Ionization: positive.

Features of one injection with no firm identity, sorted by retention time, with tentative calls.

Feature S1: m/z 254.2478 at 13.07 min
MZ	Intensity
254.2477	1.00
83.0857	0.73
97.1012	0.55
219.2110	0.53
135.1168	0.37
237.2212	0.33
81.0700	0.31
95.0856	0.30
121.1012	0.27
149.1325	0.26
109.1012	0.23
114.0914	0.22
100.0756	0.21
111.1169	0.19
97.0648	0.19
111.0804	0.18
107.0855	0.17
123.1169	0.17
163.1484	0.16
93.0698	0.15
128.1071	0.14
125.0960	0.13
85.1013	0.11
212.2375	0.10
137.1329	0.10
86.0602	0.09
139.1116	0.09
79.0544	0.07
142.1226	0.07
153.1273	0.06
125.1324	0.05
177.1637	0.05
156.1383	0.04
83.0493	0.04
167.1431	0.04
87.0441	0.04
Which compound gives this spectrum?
Ion C16H32NO+, likely [M+H]+ of C16H31NO; structure open. Likely class: Fatty Acyls.
Peak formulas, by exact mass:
  254.2477 C16H32NO+ precursor
  237.2212 C16H29O+
  219.2110 C16H27+
  212.2375 C14H30N+
  177.1637 C13H21+
  167.1431 C11H19O+
  156.1383 C9H18NO+
  153.1273 C10H17O+
  142.1226 C8H16NO+
  139.1116 C9H15O+
  137.1329 C10H17+
  135.1168 C10H15+
  128.1071 C7H14NO+
  125.1324 C9H17+
  125.0960 C8H13O+
  123.1169 C9H15+
  121.1012 C9H13+
  114.0914 C6H12NO+
  111.1169 C8H15+
  111.0804 C7H11O+
  109.1012 C8H13+
  107.0855 C8H11+
  100.0756 C5H10NO+
  97.1012 C7H13+
  97.0648 C6H9O+
  95.0856 C7H11+
  93.0698 C7H9+
  86.0602 C4H8NO+
  85.1013 C6H13+
  83.0857 C6H11+
  83.0493 C5H7O+
  81.0700 C6H9+
  79.0544 C6H7+

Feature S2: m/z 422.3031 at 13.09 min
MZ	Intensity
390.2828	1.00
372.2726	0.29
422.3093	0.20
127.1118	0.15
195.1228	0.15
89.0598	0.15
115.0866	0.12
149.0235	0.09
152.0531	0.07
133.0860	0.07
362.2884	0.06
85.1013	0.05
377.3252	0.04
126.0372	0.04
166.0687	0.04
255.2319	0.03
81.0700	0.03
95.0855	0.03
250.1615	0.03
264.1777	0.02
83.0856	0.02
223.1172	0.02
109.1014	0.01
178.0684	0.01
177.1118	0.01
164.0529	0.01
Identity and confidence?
Low-mass fragments fit 133.0860 C6H13O3+, 127.1118 C8H15O+, 115.0866 C5H11N2O+, 89.0598 C4H9O2+, 85.1013 C6H13+.

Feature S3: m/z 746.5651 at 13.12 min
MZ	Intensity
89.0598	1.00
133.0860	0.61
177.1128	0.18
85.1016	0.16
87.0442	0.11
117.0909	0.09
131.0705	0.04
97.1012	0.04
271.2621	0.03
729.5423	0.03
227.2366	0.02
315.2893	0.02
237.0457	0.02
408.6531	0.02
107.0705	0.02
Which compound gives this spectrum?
[M+NH4]+ of C37H76O13; a weak lead is CCCCCCCCCCCCCOCCOCCOCCOCCOCCOCCOCCOCCOCCOCCOCCOCCO or something close to it.
Peak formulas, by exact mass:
  177.1128 C8H17O4+
  133.0860 C6H13O3+
  117.0909 C6H13O2+
  89.0598 C4H9O2+
  87.0442 C4H7O2+
  85.1016 C6H13+
Possible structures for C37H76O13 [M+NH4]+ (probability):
  CCCCCCCCCCCCCOCCOCCOCCOCCOCCOCCOCCOCCOCCOCCOCCOCCO 37%
  CC(C)CCCCCCCCCCOCCOCCOCCOCCOCCOCCOCCOCCOCCOCCOCCOCCO 4%
  other 59%

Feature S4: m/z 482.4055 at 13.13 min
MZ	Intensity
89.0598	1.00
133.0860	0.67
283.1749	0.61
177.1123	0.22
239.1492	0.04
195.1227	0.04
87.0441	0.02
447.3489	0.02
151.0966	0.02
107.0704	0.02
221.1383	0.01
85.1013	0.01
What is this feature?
Ion C25H56NO7+, likely [M+NH4]+ of C25H52O7; structure open. Likely class: Organooxygen compounds.
Peak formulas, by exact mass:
  283.1749 C12H27O7+
  239.1492 C10H23O6+
Possible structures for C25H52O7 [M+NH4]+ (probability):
  CCCCCCCCCCCCCOCCOCCOCCOCCOCCOCCO 27%
  CCCCCCCCCCCC(C)OCCOCCOCCOCCOCCOCCO (in silico) 8%
  other 65%

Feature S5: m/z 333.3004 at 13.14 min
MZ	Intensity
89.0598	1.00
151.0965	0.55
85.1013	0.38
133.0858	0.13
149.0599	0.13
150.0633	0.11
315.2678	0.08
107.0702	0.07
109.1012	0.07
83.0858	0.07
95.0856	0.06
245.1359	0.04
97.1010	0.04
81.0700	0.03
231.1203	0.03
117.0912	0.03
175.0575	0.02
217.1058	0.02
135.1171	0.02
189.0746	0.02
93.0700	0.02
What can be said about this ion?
[M+H]+ of C19H40O4; a weak lead is 2-[2-(2-tridecoxyethoxy)ethoxy]ethanol, CCCCCCCCCCCCCOCCOCCOCCO or something close to it. Likely class: Organooxygen compounds.
Peak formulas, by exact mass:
  151.0965 C6H15O4+
  109.1012 C8H13+
  107.0702 C4H11O3+
  95.0856 C7H11+
  85.1013 C6H13+
  83.0858 C6H11+
Possible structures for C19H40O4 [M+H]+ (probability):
  2-[2-(2-tridecoxyethoxy)ethoxy]ethanol, CCCCCCCCCCCCCOCCOCCOCCO 60%
  2-[2-[2-(11-methyldodecoxy)ethoxy]ethoxy]ethanol, CC(C)CCCCCCCCCCOCCOCCOCCO 4%
  other 36%

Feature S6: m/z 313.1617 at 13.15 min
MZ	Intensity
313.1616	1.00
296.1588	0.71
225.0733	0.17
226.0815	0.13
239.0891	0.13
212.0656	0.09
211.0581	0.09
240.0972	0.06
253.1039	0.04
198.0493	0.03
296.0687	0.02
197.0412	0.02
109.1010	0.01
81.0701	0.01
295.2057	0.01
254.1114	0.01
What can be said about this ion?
Tentative composition C20H25OS+.
Peak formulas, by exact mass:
  313.1616 C20H25OS+ precursor
  296.1588 C20H24S+•
  253.1039 C17H17S+
  239.0891 C16H15S+
  226.0815 C15H14S+•
  225.0733 C15H13S+
  212.0656 C14H12S+•
  211.0581 C14H11S+

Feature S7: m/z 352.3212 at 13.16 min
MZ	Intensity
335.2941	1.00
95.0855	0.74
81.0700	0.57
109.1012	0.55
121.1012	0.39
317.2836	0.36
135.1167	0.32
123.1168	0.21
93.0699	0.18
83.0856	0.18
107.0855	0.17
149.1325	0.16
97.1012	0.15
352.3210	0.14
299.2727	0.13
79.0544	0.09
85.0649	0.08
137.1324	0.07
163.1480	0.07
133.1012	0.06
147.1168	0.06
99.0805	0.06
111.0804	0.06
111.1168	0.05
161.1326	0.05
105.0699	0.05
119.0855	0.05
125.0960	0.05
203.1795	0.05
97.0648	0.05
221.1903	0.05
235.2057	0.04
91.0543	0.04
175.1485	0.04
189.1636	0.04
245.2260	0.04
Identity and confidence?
Ion C22H42NO2+, likely [M+NH4]+ of C22H38O2; structure open.
Peak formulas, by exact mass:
  352.3210 C22H42NO2+ precursor
  335.2941 C22H39O2+
  317.2836 C22H37O+
  299.2727 C22H35+
  235.2057 C16H27O+
  221.1903 C15H25O+
  163.1480 C12H19+
  161.1326 C12H17+
  149.1325 C11H17+
  147.1168 C11H15+
  137.1324 C10H17+
  135.1167 C10H15+
  133.1012 C10H13+
  125.0960 C8H13O+
  123.1168 C9H15+
  121.1012 C9H13+
  119.0855 C9H11+
  111.1168 C8H15+
  111.0804 C7H11O+
  109.1012 C8H13+
  107.0855 C8H11+
  105.0699 C8H9+
  99.0805 C6H11O+
  97.1012 C7H13+
  97.0648 C6H9O+
  95.0855 C7H11+
  93.0699 C7H9+
  85.0649 C5H9O+
  83.0856 C6H11+
  81.0700 C6H9+
  79.0544 C6H7+

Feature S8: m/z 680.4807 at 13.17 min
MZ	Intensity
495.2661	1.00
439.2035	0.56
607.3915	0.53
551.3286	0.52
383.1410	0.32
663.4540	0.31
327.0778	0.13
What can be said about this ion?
[M+NH4]+ of C42H63O4P, probably Tris(2,4-di-tert-butylphenyl)phosphate, CC(C)(C)c1ccc(OP(=O)(Oc2ccc(C(C)(C)C)cc2C(C)(C)C)Oc2ccc(C(C)(C)C)cc2C(C)(C)C)c(C(C)(C)C)c1. Likely class: Organic phosphoric acids and derivatives.
Peak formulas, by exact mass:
  663.4540 C42H64O4P+
  607.3915 C38H56O4P+
  551.3286 C34H48O4P+
  495.2661 C30H40O4P+
  439.2035 C26H32O4P+
  383.1410 C22H24O4P+
  327.0778 C18H16O4P+
Possible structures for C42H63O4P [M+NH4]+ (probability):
  Tris(2,4-di-tert-butylphenyl)phosphate, CC(C)(C)c1ccc(OP(=O)(Oc2ccc(C(C)(C)C)cc2C(C)(C)C)Oc2ccc(C(C)(C)C)cc2C(C)(C)C)c(C(C)(C)C)c1 84%
  other 16%

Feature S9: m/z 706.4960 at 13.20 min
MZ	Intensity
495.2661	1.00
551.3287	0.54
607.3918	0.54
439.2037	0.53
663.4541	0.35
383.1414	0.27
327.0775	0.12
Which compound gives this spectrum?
Formula candidates: C44H69NO4P+ (100% of fragment height).

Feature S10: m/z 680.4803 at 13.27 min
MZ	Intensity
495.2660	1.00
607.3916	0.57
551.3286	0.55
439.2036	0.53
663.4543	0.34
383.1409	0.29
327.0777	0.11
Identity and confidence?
[M+NH4]+ of C42H63O4P, probably Tris(2,4-di-tert-butylphenyl)phosphate, CC(C)(C)c1ccc(OP(=O)(Oc2ccc(C(C)(C)C)cc2C(C)(C)C)Oc2ccc(C(C)(C)C)cc2C(C)(C)C)c(C(C)(C)C)c1. Likely class: Organic phosphoric acids and derivatives.
Peak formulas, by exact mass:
  663.4543 C42H64O4P+
  607.3916 C38H56O4P+
  551.3286 C34H48O4P+
  495.2660 C30H40O4P+
  439.2036 C26H32O4P+
  383.1409 C22H24O4P+
  327.0777 C18H16O4P+
Possible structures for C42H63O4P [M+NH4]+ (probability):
  Tris(2,4-di-tert-butylphenyl)phosphate, CC(C)(C)c1ccc(OP(=O)(Oc2ccc(C(C)(C)C)cc2C(C)(C)C)Oc2ccc(C(C)(C)C)cc2C(C)(C)C)c(C(C)(C)C)c1 84%
  other 16%

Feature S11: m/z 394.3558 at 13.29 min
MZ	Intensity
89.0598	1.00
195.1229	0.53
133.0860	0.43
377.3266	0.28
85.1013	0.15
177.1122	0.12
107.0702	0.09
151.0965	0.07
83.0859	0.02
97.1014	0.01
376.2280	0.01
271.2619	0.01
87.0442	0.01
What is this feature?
Low-mass fragments fit 133.0860 C6H13O3+, 107.0702 C4H11O3+, 89.0598 C4H9O2+, 85.1013 C6H13+. Commonly read as 133.0860 (polyethylene glycol unit), 89.0598 (polyethylene glycol unit), though other structures fit.

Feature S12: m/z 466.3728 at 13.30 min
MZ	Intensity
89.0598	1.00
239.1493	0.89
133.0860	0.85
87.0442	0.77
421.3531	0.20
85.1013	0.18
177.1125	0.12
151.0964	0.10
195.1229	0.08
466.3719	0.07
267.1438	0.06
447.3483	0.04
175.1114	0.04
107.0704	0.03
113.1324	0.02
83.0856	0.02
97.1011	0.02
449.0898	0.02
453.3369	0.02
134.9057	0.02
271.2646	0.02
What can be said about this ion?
Ion C24H52NO7+, likely [M+NH4]+ of C24H48O7; structure open. A better scan would help confirm this.
Peak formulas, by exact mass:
  466.3719 C24H52NO7+ precursor
  421.3531 C23H49O6+
  267.1438 C11H23O7+
  239.1493 C10H23O6+
  195.1229 C8H19O5+
  151.0964 C6H15O4+
  87.0442 C4H7O2+
  85.1013 C6H13+

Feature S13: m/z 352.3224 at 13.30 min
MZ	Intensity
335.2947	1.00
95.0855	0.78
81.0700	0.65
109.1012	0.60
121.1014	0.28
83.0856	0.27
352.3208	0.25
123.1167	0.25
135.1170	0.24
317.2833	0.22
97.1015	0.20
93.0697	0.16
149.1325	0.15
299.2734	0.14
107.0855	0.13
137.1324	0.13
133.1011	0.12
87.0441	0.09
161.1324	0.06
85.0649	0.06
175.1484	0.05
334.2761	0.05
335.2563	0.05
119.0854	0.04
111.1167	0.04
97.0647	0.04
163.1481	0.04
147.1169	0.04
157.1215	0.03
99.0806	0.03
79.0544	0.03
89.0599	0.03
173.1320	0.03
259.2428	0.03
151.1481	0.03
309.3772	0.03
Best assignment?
Ion C22H42NO2+, likely [M+NH4]+ of C22H38O2; structure open.
Peak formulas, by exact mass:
  352.3208 C22H42NO2+ precursor
  335.2947 C22H39O2+
  317.2833 C22H37O+
  299.2734 C22H35+
  175.1484 C13H19+
  163.1481 C12H19+
  161.1324 C12H17+
  149.1325 C11H17+
  137.1324 C10H17+
  135.1170 C10H15+
  133.1011 C10H13+
  123.1167 C9H15+
  121.1014 C9H13+
  119.0854 C9H11+
  111.1167 C8H15+
  109.1012 C8H13+
  107.0855 C8H11+
  97.1015 C7H13+
  97.0647 C6H9O+
  95.0855 C7H11+
  93.0697 C7H9+
  87.0441 C4H7O2+
  85.0649 C5H9O+
  83.0856 C6H11+
  81.0700 C6H9+

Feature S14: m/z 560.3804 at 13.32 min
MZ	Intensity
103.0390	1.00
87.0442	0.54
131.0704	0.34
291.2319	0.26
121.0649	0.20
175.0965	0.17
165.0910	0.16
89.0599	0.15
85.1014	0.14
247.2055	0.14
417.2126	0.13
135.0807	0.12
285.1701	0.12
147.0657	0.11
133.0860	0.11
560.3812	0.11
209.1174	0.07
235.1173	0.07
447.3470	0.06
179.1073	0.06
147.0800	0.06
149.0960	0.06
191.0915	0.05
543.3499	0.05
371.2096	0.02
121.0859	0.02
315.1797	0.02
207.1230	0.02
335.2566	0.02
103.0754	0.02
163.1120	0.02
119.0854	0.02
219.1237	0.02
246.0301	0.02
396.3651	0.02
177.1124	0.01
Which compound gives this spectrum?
[M+NH4]+ of C29H50O9; a weak lead is CCCCCCCCCc1ccc(OCCOCCOCCOCCOCCOCCOCC(=O)O)cc1 or something close to it.
Peak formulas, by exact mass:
  560.3812 C29H54NO9+ precursor
  543.3499 C29H51O9+
  447.3470 C28H47O4+
  417.2126 C20H33O9+
  291.2319 C19H31O2+
  285.1701 C15H25O5+
  247.2055 C17H27O+
  235.1173 C10H19O6+
  209.1174 C12H17O3+
  191.0915 C8H15O5+
  179.1073 C11H15O2+
  175.0965 C8H15O4+
  165.0910 C10H13O2+
  149.0960 C10H13O+
  147.0800 C10H11O+
  147.0657 C6H11O4+
  135.0807 C9H11O+
  133.0860 C6H13O3+
  131.0704 C6H11O3+
  121.0649 C8H9O+
  103.0390 C4H7O3+
  89.0599 C4H9O2+
  87.0442 C4H7O2+
  85.1014 C6H13+
Possible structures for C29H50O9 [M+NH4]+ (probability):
  CCCCCCCCCc1ccc(OCCOCCOCCOCCOCCOCCOCC(=O)O)cc1 36%
  CCC(C)CCC(CC)c1ccc(OCCOCCOCCOCCOCCOCCOCC(=O)O)cc1 8%
  other 56%

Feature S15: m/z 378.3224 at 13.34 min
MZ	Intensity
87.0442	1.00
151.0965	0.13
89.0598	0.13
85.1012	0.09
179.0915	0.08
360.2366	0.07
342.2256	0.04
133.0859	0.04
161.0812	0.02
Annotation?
Ion C20H44NO5+, likely [M+NH4]+ of C20H40O5; structure open.
Peak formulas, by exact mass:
  179.0915 C7H15O5+
  151.0965 C6H15O4+
  87.0442 C4H7O2+
  85.1012 C6H13+

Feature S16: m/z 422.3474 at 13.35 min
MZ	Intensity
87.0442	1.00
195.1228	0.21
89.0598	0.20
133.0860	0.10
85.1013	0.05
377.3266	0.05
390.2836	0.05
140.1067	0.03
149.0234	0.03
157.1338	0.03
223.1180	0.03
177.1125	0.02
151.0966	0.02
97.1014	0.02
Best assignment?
Ion C22H48NO6+, likely [M+NH4]+ of C22H44O6; structure open.
Peak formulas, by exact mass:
  377.3266 C21H45O5+
  195.1228 C8H19O5+
  87.0442 C4H7O2+
  85.1013 C6H13+
Possible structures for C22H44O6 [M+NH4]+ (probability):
  2-[2-[2-(2-dodecoxyethoxy)ethoxy]ethoxy]ethyl acetate, CCCCCCCCCCCCOCCOCCOCCOCCOC(C)=O 23%
  methyl 3-[2-[2-(2-dodecoxyethoxy)ethoxy]ethoxy]propanoate, CCCCCCCCCCCCOCCOCCOCCOCCC(=O)OC 14%
  other 63%
